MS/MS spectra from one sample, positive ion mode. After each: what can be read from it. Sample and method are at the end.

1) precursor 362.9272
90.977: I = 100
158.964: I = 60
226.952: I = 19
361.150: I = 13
Likely inorganic or metal-containing ion. Confidence 0.80. Retention 670 s.

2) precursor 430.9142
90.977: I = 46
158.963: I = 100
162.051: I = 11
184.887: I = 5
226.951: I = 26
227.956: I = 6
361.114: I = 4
Likely salt cluster ion: C6H6O12Na7+. Confidence 0.84. Retention 670 s.

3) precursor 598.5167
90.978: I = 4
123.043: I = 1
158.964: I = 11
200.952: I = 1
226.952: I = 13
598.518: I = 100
Composition C37H69NNaO3+; not identified further. Another ion of the same compound would help confirm this. Retention 671 s.

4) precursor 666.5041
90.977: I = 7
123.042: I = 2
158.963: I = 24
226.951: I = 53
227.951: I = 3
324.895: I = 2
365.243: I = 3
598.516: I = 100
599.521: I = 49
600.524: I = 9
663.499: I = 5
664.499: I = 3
Likely inorganic or metal-containing ion. Confidence 0.80. Retention 673 s.

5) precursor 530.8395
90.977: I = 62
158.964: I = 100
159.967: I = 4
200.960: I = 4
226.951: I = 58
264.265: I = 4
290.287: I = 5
Likely salt cluster ion: C5H9O12Cl2Na7K+. Confidence 0.85. Retention 675 s.

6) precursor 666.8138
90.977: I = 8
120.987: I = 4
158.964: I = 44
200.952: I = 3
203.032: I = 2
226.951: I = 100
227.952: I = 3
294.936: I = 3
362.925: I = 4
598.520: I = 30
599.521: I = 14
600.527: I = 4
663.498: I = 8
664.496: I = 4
Likely inorganic or metal-containing ion. Confidence 0.80. Retention 679 s.

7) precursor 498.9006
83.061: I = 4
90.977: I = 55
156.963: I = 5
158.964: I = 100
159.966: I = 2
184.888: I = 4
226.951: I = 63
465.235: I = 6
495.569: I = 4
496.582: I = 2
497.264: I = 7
Likely salt cluster ion: C7H3O10F6Na6+. Confidence 0.96. Retention 680 s.

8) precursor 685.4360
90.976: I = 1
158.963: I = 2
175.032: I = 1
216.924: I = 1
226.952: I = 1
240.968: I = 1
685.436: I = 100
Composition C42H63NaO4P+; not identified further. Another ion of the same compound would help confirm this. Retention 688 s.

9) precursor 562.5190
90.977: I = 3
158.963: I = 6
226.951: I = 9
278.285: I = 14 "C19H36N+"
279.288: I = 3
290.285: I = 100 "C20H36N+"
291.288: I = 25
308.295: I = 18 "C20H38NO+"
309.298: I = 4
544.513: I = 3
559.512: I = 4
560.521: I = 4
A weak lead: Cer 36:3;O2, C36H67NO3, [M+H]+. Confidence 0.58. Retention 689 s.

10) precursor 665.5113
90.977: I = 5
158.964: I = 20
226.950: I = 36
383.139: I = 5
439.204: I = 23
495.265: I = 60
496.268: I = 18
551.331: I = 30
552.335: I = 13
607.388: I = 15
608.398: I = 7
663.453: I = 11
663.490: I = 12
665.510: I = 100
Likely inorganic or metal-containing ion. This scan alone may not settle the call. Confidence 0.78. Retention 692 s.

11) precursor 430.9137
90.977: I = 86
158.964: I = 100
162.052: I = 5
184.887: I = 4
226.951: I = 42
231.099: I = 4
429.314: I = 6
Likely salt cluster ion: C6H6O12Na7+. Confidence 0.84. Retention 700 s.

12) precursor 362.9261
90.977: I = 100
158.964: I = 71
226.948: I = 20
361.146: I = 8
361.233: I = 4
Likely inorganic or metal-containing ion. Confidence 0.80. Retention 700 s.

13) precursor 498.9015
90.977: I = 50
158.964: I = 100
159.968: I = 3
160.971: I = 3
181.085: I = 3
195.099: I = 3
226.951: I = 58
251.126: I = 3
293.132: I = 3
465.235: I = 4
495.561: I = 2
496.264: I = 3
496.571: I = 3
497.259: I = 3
Likely salt cluster ion: C7H3O10F6Na6+. Confidence 0.96. Retention 703 s.

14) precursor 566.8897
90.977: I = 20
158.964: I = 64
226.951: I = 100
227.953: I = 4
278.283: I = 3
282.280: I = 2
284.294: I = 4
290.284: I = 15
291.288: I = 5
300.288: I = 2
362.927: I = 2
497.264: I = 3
Likely salt cluster ion: C8O8F12Na5+. Confidence 0.86. Retention 705 s.

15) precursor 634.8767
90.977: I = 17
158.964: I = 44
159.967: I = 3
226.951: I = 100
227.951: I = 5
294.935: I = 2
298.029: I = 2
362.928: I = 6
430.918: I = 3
Likely inorganic or metal-containing ion. Confidence 0.80. Retention 707 s.

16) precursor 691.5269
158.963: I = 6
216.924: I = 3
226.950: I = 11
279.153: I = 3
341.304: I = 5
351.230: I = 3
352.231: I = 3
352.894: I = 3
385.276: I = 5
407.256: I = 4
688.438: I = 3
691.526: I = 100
Tentative composition C43H72NaO5+. Retention 713 s.

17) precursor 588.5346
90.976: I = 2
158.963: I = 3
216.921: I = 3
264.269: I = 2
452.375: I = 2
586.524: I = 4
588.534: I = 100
Likely inorganic or metal-containing ion. This scan alone may not settle the call. Confidence 0.78. Retention 716 s.

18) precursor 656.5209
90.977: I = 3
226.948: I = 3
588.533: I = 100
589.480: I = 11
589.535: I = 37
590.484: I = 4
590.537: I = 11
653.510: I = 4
Likely inorganic or metal-containing ion. Confidence 0.80. Retention 716 s.

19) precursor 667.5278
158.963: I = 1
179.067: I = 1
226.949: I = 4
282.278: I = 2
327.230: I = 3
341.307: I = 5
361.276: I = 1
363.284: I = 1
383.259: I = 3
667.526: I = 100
Likely inorganic or metal-containing ion. This scan alone may not settle the call. Confidence 0.78. Retention 734 s.

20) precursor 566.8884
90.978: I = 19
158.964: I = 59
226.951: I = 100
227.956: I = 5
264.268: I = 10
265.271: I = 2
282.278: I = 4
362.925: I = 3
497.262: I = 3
Likely inorganic or metal-containing ion. Confidence 0.80. Retention 738 s.

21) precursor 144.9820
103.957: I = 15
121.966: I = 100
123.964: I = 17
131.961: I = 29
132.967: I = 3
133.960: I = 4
Likely inorganic or metal-containing ion. Confidence 0.80. Retention 742 s.

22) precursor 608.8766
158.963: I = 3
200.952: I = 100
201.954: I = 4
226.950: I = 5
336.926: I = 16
Likely inorganic or metal-containing ion. Confidence 0.80. Retention 743 s.

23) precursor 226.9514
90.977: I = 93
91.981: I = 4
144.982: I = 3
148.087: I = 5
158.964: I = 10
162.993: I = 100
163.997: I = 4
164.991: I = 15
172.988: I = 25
Likely salt cluster ion: C3H3O6Na4+. Confidence 0.95. Retention 745 s.

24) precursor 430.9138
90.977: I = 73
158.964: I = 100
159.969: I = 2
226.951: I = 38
Likely salt cluster ion: C6H6O12Na7+. Confidence 0.84. Retention 746 s.

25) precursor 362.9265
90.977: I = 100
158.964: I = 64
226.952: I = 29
Likely inorganic or metal-containing ion. Confidence 0.80. Retention 746 s.

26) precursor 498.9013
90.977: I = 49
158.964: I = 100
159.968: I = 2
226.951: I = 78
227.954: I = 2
Likely salt cluster ion: C7H3O10F6Na6+. Confidence 0.96. Retention 746 s.

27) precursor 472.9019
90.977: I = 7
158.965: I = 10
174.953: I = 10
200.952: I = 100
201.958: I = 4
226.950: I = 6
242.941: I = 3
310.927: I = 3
Likely inorganic or metal-containing ion. Confidence 0.80. Retention 749 s.

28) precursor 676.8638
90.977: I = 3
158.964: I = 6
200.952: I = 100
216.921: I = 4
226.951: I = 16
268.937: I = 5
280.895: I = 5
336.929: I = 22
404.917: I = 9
Likely inorganic or metal-containing ion. Confidence 0.80. Retention 751 s.

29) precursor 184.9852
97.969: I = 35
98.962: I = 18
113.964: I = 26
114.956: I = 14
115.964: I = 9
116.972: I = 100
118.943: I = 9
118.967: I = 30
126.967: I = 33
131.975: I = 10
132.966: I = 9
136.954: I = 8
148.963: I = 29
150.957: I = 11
Likely inorganic or metal-containing ion. Confidence 0.80. Retention 767 s.

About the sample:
Organism or sample type: Kyphosus vaigiensis
Instrument: maXis
Preparation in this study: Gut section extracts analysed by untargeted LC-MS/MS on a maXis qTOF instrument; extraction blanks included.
Run details: treatment: mixed Sargassum and Gracilaria diet; material: gut (foregut or midgut); setting: farmed
Project: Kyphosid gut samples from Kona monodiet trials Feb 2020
Tags: fish, seaweed, digestion, metabolomics
